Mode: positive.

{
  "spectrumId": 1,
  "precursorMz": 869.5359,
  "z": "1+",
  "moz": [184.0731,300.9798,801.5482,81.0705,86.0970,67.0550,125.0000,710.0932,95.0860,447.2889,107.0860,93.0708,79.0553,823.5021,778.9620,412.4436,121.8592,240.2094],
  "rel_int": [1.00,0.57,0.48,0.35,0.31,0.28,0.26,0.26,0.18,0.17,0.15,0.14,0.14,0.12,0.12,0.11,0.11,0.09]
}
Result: Low-mass fragments fit 107.0860 C8H11+, 95.0860 C7H11+, 93.0708 C7H9+, 86.0970 C5H12N+, 81.0705 C6H9+, 67.0550 C5H7+. RT 11.2 min. Collision energy 40.

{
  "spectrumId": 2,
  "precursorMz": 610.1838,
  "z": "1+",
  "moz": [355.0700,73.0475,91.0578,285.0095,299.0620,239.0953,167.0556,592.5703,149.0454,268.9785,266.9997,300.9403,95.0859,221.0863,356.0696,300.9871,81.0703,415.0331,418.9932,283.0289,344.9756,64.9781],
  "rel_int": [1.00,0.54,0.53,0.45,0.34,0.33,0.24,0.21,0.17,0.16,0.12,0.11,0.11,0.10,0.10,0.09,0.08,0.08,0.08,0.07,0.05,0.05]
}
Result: Likely siloxane background ion. (p = 0.95). RT 11.2 min. Collision energy 40.

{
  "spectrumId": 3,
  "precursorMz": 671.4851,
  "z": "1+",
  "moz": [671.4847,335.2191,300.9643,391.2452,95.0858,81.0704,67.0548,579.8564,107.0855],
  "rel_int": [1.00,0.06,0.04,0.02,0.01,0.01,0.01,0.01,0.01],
  "label": ["C39H68NaO7+ precursor","C18H32NaO4+","","C21H36NaO5+","C7H11+","C6H9+","C5H7+","","C8H11+"]
}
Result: Ion formula probably C39H68NaO7+. RT 11.2 min. Collision energy 40.

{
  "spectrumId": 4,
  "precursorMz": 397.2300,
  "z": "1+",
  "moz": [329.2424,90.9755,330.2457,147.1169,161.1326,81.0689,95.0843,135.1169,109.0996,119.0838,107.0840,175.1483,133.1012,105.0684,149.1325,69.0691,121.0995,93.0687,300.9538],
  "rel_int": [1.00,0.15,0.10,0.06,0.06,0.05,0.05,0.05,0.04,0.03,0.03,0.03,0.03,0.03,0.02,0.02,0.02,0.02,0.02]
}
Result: Low-mass fragments fit 161.1326 C12H17+, 147.1169 C11H15+. RT 11.2 min. Collision energy 40.

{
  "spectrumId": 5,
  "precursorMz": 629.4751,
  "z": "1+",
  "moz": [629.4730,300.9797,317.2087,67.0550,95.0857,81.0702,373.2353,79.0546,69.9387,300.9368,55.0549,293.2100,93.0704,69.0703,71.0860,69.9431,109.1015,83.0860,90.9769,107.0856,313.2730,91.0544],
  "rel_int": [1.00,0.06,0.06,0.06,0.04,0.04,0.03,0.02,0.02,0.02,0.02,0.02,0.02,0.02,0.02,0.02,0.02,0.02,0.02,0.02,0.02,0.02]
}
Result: Low-mass fragments fit 109.1015 C8H13+, 107.0856 C8H11+, 95.0857 C7H11+, 93.0704 C7H9+, 91.0544 C7H7+, 83.0860 C6H11+, 81.0702 C6H9+, 79.0546 C6H7+, 71.0860 C5H11+, 69.0703 C5H9+, 67.0550 C5H7+, 55.0549 C4H7+. Commonly read as 91.0544 (benzyl or tropylium), though other structures fit. RT 11.2 min. Collision energy 40.

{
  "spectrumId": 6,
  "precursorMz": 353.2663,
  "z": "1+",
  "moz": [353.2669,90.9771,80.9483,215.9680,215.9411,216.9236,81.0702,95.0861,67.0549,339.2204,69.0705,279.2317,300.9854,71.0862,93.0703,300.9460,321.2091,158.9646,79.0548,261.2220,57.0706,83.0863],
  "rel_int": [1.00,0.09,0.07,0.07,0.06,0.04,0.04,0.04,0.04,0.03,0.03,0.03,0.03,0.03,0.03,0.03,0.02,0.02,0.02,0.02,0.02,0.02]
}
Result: Ion formula probably C19H38NaO4+. This scan alone may not settle the call. RT 11.2 min. Collision energy 40.

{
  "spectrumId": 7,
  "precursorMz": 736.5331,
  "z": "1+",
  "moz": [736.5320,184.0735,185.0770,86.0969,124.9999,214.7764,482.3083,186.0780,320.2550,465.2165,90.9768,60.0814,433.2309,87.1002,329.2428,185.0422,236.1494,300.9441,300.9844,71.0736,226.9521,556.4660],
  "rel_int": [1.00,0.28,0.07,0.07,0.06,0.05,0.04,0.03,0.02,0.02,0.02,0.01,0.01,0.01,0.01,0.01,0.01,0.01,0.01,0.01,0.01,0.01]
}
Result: Low-mass fragments fit 86.0969 C5H12N+, 60.0814 C3H10N+. RT 11.2 min. Collision energy 40.

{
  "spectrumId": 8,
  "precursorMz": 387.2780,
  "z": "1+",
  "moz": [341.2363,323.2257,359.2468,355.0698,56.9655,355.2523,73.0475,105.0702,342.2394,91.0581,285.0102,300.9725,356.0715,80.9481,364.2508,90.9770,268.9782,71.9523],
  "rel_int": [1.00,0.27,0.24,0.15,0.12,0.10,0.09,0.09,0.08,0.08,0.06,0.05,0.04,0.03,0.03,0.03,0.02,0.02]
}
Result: Mass differences fit C2H4 to 359.2468, CH4O to 355.2523, C2H6O to 341.2363. Low-mass fragments fit 105.0702 C8H9+. RT 11.2 min. Collision energy 40.

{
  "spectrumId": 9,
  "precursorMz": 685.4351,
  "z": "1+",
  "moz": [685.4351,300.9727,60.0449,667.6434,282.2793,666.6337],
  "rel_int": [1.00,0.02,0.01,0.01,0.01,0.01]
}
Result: Ion formula C42H63NaO4P+; adduct and structure open. Another ion of the same compound would help confirm this. RT 11.2 min. Collision energy 40.

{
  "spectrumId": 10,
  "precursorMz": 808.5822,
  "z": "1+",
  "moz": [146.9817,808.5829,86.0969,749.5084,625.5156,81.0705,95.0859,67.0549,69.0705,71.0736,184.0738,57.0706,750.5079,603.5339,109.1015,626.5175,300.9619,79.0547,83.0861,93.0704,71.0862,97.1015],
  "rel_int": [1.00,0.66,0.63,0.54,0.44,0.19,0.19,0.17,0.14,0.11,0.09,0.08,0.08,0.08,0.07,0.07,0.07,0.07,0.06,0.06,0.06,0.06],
  "label": ["C2H5NaO4P+","C44H84NNaO8P+ precursor","C5H12N+","C41H75NaO8P+ loss of C3H9N","","C6H9+","C7H11+","C5H7+","C5H9+","","","C4H9+","C40H74NNaO8P+ loss of C4H10","","C8H13+","","","C6H7+","C6H11+","C7H9+","C5H11+","C7H13+"]
}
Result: Ion formula probably C44H84NNaO8P+. Likely class: Glycerophospholipids. (p = 0.77). RT 11.2 min. Collision energy 40.

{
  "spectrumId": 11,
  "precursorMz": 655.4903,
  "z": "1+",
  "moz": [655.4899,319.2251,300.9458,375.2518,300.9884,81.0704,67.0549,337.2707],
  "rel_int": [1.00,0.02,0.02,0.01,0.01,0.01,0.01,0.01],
  "label": ["C39H68NaO6+ precursor","C18H32NaO3+","","C21H36NaO4+","","C6H9+","C5H7+","C19H38NaO3+"]
}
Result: Ion C39H68NaO6+, likely [M+Na]+ of C39H68O6; structure open. (p = 0.81). RT 11.2 min. Collision energy 40.

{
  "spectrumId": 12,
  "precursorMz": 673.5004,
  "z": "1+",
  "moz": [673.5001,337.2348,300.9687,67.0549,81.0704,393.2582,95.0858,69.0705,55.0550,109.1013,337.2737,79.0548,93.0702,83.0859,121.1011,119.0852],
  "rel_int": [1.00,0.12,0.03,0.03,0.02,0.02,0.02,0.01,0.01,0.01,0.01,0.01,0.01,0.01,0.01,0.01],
  "label": ["C39H70NaO7+ precursor","C18H34NaO4+","","C5H7+","C6H9+","","C7H11+","C5H9+","C4H7+","C8H13+","","C6H7+","C7H9+","C6H11+","C9H13+","C9H11+"]
}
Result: Ion formula probably C39H70NaO7+. RT 11.3 min. Collision energy 40.

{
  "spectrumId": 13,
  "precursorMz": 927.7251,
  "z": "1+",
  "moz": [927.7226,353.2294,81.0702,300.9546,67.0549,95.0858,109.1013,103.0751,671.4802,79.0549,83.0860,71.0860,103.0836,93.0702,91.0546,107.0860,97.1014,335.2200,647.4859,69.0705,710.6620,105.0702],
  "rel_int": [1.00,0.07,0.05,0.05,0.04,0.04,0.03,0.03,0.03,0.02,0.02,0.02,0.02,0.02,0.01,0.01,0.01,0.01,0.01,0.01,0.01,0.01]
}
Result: Low-mass fragments fit 109.1013 C8H13+, 107.0860 C8H11+, 105.0702 C8H9+, 97.1014 C7H13+, 95.0858 C7H11+, 93.0702 C7H9+, 91.0546 C7H7+, 83.0860 C6H11+, 81.0702 C6H9+, 79.0549 C6H7+, 71.0860 C5H11+, 69.0705 C5H9+, 67.0549 C5H7+. Commonly read as 91.0546 (benzyl or tropylium), though other structures fit. RT 11.3 min. Collision energy 40.

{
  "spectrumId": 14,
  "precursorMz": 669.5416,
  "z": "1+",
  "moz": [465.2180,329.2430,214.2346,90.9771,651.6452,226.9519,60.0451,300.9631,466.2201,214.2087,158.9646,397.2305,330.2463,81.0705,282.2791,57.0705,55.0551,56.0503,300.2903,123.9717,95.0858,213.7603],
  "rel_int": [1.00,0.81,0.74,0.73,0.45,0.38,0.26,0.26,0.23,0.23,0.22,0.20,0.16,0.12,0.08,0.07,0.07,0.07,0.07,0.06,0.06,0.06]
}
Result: Low-mass fragments fit 95.0858 C7H11+, 81.0705 C6H9+, 60.0451 C2H6NO+, 57.0705 C4H9+, 56.0503 C3H6N+, 55.0551 C4H7+. The spectrum may be mixed. RT 11.3 min. Collision energy 40.

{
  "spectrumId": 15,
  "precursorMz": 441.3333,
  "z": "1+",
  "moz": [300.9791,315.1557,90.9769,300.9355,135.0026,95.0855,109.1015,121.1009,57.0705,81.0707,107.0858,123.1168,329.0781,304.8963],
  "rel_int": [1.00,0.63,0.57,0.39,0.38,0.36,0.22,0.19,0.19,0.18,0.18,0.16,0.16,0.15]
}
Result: Ion formula C27H46NaO3+; adduct and structure open. Another ion of the same compound would help confirm this. The spectrum may be mixed. RT 11.3 min. Collision energy 40.

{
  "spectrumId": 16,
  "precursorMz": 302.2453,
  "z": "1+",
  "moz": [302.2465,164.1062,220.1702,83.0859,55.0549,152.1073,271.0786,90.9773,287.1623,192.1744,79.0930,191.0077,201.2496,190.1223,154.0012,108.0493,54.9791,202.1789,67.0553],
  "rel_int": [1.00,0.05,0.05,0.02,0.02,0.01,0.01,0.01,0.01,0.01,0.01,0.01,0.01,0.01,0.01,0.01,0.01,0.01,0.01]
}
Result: Ion formula C18H33NNaO+; adduct and structure open. Another ion of the same compound would help confirm this. RT 11.3 min. Collision energy 40.

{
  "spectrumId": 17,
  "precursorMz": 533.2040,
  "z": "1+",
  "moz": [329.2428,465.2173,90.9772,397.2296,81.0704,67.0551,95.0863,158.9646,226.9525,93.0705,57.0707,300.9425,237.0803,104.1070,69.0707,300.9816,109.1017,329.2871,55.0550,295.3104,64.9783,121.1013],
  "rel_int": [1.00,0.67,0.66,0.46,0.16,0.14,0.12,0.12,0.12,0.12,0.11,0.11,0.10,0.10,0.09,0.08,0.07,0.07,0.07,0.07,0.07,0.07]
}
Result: Low-mass fragments fit 121.1013 C9H13+, 109.1017 C8H13+, 104.1070 C5H14NO+, 95.0863 C7H11+, 93.0705 C7H9+, 81.0704 C6H9+, 69.0707 C5H9+, 67.0551 C5H7+, 57.0707 C4H9+, 55.0550 C4H7+. RT 11.3 min. Collision energy 40.

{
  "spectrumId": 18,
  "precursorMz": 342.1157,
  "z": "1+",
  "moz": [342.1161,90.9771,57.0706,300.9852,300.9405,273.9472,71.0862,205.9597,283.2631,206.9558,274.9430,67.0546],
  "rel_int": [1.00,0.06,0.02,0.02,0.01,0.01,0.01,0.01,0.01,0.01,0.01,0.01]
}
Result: Low-mass fragments fit 71.0862 C5H11+, 67.0546 C5H7+, 57.0706 C4H9+. RT 11.3 min. Collision energy 40.

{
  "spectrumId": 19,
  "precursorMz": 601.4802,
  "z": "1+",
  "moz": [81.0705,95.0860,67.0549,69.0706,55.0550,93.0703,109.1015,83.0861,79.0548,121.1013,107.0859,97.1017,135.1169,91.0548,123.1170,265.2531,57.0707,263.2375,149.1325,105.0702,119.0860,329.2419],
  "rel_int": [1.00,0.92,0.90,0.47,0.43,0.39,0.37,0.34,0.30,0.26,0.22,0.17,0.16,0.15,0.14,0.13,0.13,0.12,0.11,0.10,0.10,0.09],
  "label": ["C6H9+","C7H11+","C5H7+","C5H9+","C4H7+","C7H9+","C8H13+","C6H11+","C6H7+","C9H13+","C8H11+","C7H13+","C10H15+","C7H7+","C9H15+","C18H33O+","C4H9+","C18H31O+","C11H17+","C8H9+","C9H11+",""]
}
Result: Ion formula probably C36H66NaO5+. The spectrum may be mixed. RT 11.3 min. Collision energy 40.

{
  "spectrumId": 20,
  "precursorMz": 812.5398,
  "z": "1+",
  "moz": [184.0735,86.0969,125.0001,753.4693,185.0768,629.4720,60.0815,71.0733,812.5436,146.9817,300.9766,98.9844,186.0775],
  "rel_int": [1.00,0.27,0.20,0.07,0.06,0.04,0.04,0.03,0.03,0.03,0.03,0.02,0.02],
  "label": ["C5H15NO4P+","C5H12N+","C2H6O4P+","C41H70O10P+ loss of C3H9N","","C39H66O4P+ loss of C5H13NO6","","","C44H79NO10P+ precursor","","","",""]
}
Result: Ion C44H79NO10P+, likely [M+H]+ of C44H78NO10P; structure open. Likely class: Glycerophospholipids. (p = 0.73). RT 11.3 min. Collision energy 40.

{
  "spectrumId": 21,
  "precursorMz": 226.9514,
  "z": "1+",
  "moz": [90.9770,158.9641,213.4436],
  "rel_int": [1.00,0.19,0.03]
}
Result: Probably not a sample metabolite as such: salt cluster ion, C3HO4F3Na3+. (p = 0.97). RT 11.3 min. Collision energy 40.

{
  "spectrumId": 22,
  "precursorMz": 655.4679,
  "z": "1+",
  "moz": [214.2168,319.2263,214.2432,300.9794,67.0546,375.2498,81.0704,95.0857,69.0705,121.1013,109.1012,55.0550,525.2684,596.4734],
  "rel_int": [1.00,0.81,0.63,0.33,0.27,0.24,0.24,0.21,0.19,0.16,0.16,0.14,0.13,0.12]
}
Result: Low-mass fragments fit 121.1013 C9H13+, 109.1012 C8H13+, 95.0857 C7H11+, 81.0704 C6H9+, 69.0705 C5H9+, 67.0546 C5H7+, 55.0550 C4H7+. The spectrum may be mixed. RT 11.3 min. Collision energy 40.

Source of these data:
Sample origin: Triticum aestivum
Mass spectrometer: Thermo Q Exactive HF-X Orbitrap
Extract: 80% methanol
Strain: Zhoumai 22
Method: positive polarity, C18
Material: grain
Sample: sample source: wheat grains; cultivar: ZM22
Study: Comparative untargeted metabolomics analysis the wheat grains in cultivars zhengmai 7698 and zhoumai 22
